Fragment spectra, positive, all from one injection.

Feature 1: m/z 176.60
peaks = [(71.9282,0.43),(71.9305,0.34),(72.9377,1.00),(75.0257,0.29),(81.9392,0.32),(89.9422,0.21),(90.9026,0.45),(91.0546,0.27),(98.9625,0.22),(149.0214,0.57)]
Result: Reads as inorganic or metal-containing ion. A better scan would help confirm this. Estimated probability 0.78. Eluted at 429 s.

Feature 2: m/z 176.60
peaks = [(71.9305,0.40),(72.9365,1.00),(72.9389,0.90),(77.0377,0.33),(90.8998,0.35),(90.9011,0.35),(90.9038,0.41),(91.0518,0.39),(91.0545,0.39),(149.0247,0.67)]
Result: Reads as inorganic or metal-containing ion. A better scan would help confirm this. Estimated probability 0.78. Eluted at 416 s.

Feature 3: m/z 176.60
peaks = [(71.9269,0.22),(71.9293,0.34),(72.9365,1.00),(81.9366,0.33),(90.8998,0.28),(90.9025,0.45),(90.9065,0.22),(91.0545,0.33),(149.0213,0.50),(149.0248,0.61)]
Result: Reads as inorganic or metal-containing ion. Estimated probability 0.80. Eluted at 429 s.

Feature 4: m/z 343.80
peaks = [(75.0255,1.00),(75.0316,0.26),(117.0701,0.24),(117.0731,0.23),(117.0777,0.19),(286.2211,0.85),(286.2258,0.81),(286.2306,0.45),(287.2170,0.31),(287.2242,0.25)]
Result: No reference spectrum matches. No formula scored well. Low-mass fragments fit 117.0701 C9H9+. Eluted at 434 s.

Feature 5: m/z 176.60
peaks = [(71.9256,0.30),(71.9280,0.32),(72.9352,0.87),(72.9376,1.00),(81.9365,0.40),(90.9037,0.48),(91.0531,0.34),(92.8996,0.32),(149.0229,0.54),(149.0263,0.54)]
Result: Reads as inorganic or metal-containing ion. A better scan would help confirm this. Estimated probability 0.78. Eluted at 436 s.

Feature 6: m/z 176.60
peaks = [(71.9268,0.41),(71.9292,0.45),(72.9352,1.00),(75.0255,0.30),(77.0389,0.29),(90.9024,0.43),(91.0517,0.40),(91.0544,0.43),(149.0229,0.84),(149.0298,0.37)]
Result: Reads as inorganic or metal-containing ion. A better scan would help confirm this. Estimated probability 0.78. Eluted at 417 s.

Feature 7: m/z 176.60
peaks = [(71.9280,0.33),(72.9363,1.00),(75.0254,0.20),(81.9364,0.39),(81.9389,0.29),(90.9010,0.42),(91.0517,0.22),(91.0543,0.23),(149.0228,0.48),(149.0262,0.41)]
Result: Reads as inorganic or metal-containing ion. A better scan would help confirm this. Estimated probability 0.78. Eluted at 433 s.

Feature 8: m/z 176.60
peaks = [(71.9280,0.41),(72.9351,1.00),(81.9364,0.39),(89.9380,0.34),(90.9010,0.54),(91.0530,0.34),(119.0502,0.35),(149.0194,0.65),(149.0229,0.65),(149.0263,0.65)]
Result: Reads as inorganic or metal-containing ion. A better scan would help confirm this. Estimated probability 0.78. Eluted at 413 s.

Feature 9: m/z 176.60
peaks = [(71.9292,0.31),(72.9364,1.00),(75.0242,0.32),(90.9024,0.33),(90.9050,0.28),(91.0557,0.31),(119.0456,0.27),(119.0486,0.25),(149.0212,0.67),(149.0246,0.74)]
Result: Reads as inorganic or metal-containing ion. A better scan would help confirm this. Estimated probability 0.78. Eluted at 422 s.

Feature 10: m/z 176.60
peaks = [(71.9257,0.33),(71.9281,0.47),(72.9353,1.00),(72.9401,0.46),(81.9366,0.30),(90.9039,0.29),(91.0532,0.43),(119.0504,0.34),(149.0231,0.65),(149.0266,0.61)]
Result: Reads as inorganic or metal-containing ion. A better scan would help confirm this. Estimated probability 0.78. Eluted at 410 s.

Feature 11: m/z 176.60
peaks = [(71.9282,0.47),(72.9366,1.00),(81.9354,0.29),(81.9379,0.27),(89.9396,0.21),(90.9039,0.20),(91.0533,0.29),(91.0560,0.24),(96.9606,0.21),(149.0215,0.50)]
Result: Reads as inorganic or metal-containing ion. A better scan would help confirm this. Estimated probability 0.78. Eluted at 419 s.

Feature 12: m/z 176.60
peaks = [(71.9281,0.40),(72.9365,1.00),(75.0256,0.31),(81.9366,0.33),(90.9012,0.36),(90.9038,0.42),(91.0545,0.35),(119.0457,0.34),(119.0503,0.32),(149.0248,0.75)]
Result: Reads as inorganic or metal-containing ion. A better scan would help confirm this. Estimated probability 0.78. Eluted at 420 s.

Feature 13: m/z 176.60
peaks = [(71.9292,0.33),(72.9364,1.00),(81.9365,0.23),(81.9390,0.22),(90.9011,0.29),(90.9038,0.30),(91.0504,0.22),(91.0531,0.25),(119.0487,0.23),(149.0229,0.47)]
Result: Reads as inorganic or metal-containing ion. A better scan would help confirm this. Estimated probability 0.78. Eluted at 425 s.

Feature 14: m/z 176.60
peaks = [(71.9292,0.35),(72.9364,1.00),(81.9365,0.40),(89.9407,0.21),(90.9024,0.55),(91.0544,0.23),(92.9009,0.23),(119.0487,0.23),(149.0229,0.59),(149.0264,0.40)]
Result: Reads as inorganic or metal-containing ion. A better scan would help confirm this. Estimated probability 0.78. Eluted at 424 s.

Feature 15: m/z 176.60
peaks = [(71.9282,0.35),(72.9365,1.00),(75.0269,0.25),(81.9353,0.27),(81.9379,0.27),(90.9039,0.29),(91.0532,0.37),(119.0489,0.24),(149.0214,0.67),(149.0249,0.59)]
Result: Reads as inorganic or metal-containing ion. A better scan would help confirm this. Estimated probability 0.78. Eluted at 410 s.

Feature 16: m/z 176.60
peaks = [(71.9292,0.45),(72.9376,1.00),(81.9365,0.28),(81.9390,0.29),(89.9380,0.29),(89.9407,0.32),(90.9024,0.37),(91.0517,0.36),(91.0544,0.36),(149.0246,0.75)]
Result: Reads as inorganic or metal-containing ion. A better scan would help confirm this. Estimated probability 0.78. Eluted at 423 s.

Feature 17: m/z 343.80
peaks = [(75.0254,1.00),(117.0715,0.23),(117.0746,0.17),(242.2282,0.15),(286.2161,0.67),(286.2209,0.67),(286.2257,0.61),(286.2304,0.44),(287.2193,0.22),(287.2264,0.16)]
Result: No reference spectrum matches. No formula scored well. Eluted at 433 s.

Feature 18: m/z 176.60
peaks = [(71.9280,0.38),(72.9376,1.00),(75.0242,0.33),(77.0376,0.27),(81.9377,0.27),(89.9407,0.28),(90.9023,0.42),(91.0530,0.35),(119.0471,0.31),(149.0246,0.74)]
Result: Reads as inorganic or metal-containing ion. A better scan would help confirm this. Estimated probability 0.78. Eluted at 426 s.

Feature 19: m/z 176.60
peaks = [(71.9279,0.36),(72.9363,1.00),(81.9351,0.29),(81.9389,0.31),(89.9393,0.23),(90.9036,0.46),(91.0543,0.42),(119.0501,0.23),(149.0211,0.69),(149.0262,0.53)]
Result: Reads as inorganic or metal-containing ion. A better scan would help confirm this. Estimated probability 0.78. Eluted at 428 s.

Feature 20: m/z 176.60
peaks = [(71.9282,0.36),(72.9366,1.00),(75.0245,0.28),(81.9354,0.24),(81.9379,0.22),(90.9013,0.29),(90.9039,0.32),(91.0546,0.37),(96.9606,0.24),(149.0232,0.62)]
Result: Reads as inorganic or metal-containing ion. A better scan would help confirm this. Estimated probability 0.78. Eluted at 421 s.

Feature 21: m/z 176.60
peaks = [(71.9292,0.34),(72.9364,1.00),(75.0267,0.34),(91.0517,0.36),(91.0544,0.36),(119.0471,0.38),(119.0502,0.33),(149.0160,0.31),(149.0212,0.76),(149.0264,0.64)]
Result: Reads as inorganic or metal-containing ion. A better scan would help confirm this. Estimated probability 0.78. Eluted at 416 s.

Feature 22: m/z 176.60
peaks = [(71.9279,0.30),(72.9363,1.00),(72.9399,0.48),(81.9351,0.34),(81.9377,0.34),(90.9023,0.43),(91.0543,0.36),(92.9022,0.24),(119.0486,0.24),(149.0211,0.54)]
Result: Reads as inorganic or metal-containing ion. A better scan would help confirm this. Estimated probability 0.78. Eluted at 432 s.

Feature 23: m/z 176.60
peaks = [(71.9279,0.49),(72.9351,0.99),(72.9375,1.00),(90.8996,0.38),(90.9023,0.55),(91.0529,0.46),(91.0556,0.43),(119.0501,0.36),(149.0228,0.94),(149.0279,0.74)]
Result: Reads as inorganic or metal-containing ion. A better scan would help confirm this. Estimated probability 0.78. Eluted at 435 s.

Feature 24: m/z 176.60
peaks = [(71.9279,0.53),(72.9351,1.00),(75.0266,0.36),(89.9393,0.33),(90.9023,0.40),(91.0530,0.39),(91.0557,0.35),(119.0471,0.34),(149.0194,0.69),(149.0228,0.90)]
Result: Reads as inorganic or metal-containing ion. A better scan would help confirm this. Estimated probability 0.78. Eluted at 423 s.

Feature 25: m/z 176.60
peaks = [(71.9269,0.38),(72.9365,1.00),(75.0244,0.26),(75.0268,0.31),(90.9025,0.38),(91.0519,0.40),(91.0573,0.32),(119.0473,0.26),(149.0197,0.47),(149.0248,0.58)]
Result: Reads as inorganic or metal-containing ion. A better scan would help confirm this. Estimated probability 0.78. Eluted at 411 s.

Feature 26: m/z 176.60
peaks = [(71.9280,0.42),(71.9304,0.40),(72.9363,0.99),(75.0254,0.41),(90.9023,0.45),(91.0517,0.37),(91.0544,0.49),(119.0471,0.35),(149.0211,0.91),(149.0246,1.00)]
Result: Reads as inorganic or metal-containing ion. A better scan would help confirm this. Estimated probability 0.78. Eluted at 427 s.

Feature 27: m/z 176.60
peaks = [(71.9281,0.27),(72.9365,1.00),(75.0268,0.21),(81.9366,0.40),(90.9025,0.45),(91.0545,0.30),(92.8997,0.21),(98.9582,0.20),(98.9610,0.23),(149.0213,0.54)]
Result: Reads as inorganic or metal-containing ion. A better scan would help confirm this. Estimated probability 0.78. Eluted at 431 s.

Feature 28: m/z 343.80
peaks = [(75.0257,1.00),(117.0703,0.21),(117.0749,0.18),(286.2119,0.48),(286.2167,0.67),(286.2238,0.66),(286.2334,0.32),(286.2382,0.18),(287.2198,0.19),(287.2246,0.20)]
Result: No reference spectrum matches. No formula scored well. Low-mass fragments fit 117.0703 C9H9+. Eluted at 421 s.

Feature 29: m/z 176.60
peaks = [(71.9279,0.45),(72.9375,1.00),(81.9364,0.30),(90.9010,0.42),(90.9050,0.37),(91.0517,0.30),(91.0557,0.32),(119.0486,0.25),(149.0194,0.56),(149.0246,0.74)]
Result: Reads as inorganic or metal-containing ion. A better scan would help confirm this. Estimated probability 0.78. Eluted at 418 s.

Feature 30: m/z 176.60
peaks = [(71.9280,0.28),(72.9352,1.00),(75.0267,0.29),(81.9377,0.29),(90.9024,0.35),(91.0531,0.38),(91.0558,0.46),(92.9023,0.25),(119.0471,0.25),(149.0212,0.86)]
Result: Reads as inorganic or metal-containing ion. A better scan would help confirm this. Estimated probability 0.78. Eluted at 434 s.

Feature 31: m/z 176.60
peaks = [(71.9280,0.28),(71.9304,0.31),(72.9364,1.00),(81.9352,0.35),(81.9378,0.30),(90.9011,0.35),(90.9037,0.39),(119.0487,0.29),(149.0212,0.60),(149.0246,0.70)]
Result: Reads as inorganic or metal-containing ion. A better scan would help confirm this. Estimated probability 0.78. Eluted at 412 s.

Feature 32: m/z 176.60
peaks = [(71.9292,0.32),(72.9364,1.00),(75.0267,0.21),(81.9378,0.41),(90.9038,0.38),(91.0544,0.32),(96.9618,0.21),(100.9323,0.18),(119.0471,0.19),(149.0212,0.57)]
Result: Reads as inorganic or metal-containing ion. A better scan would help confirm this. Estimated probability 0.78. Eluted at 436 s.

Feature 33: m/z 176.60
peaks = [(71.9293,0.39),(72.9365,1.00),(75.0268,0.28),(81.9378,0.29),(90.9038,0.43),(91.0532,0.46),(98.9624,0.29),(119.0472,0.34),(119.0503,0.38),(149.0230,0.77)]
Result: Reads as inorganic or metal-containing ion. A better scan would help confirm this. Estimated probability 0.78. Eluted at 430 s.

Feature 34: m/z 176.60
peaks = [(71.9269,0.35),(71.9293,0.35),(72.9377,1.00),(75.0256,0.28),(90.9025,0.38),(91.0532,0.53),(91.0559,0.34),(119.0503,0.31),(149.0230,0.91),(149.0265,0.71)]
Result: Reads as inorganic or metal-containing ion. A better scan would help confirm this. Estimated probability 0.78. Eluted at 414 s.

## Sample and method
Species named by the depositors: Water
Material: drinking water passive sampler extract
Method: in-house method, reversed-phase LC-HRMS
